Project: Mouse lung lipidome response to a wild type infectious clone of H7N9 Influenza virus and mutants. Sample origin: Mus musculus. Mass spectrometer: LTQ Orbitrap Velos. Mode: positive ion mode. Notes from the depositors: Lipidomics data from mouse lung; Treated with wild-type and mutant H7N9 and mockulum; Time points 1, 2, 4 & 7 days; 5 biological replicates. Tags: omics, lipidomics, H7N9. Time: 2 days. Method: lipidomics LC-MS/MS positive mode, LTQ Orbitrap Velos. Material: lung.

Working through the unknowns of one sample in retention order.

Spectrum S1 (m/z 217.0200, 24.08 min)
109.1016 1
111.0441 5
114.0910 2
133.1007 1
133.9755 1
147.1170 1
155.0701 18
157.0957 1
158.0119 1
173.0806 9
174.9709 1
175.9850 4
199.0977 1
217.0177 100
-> No confident formula. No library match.

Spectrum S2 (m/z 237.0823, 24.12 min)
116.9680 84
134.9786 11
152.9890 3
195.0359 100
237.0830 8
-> Probably not a sample metabolite as such: calcium adduct ion, CaC8H21O3S+.

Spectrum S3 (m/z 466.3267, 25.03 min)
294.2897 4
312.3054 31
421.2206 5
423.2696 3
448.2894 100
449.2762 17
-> Ion formula C23H49NO6P+; adduct and structure open. This scan alone may not settle the call. Much of the strong signal is not assigned to this ion.

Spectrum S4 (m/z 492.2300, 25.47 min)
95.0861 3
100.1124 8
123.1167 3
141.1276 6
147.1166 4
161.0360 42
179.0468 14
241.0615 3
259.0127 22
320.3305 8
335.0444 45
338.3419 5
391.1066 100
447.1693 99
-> Fragments with one fitting formula: 141.1276 C9H17O+, 100.1124 C6H14N+. No confident formula. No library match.

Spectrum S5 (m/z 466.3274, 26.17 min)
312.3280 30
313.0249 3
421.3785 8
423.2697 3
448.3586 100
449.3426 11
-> Ion formula C23H49NO6P+; adduct and structure open. This scan alone may not settle the call. Much of the strong signal is not assigned to this ion.

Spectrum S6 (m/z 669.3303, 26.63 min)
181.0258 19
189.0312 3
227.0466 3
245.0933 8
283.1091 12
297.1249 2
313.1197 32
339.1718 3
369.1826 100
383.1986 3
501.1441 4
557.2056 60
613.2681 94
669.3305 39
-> Neutral losses: C4H8 to 613.2681. Formula candidates: C34H55O9P2+, score 0.22; C41H46N2NaO5+, score 0.20. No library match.

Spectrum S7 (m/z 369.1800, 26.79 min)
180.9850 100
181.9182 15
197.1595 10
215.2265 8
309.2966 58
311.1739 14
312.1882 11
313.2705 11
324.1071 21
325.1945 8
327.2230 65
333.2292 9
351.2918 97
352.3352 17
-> Ion formula probably C21H25N2O4+. Much of the strong signal is not assigned to this ion.

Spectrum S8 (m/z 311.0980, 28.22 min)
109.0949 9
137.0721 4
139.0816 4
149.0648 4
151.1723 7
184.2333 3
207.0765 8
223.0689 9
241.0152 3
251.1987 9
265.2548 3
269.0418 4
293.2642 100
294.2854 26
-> Likely siloxane background ion. This scan alone may not settle the call.
